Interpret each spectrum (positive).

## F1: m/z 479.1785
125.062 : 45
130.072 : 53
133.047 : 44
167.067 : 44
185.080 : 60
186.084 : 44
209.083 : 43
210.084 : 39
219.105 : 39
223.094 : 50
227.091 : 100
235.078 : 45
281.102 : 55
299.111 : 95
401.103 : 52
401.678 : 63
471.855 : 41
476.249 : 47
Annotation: Best ion formula, uncertain: C20H31O13+. A better scan would help confirm this. Much of the strong signal is not assigned to this ion. Eluted at 134 s.

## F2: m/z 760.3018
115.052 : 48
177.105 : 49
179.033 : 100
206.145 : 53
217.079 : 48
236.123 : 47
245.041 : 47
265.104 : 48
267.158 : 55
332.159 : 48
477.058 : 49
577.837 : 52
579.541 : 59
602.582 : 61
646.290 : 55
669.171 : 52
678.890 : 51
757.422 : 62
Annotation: Best ion formula, uncertain: C34H50NO18+. Eluted at 161 s.

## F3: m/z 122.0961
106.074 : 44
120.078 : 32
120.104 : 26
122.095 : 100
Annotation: Best ion formula, uncertain: C8H12N+. Eluted at 131 s.

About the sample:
Organism or sample type: Homo sapiens
Instrument: maXis
Preparation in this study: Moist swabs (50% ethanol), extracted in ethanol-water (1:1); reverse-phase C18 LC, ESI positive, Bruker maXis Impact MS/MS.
This injection: extract: ethanol-water (1:1); method: electrospray ionization (positive), C18 reverse phase, maXis Impact; clinical group: healthy; material: skin swab
Study: 3D molecular analysis of skin surface -man -Woman. MS/MS Data
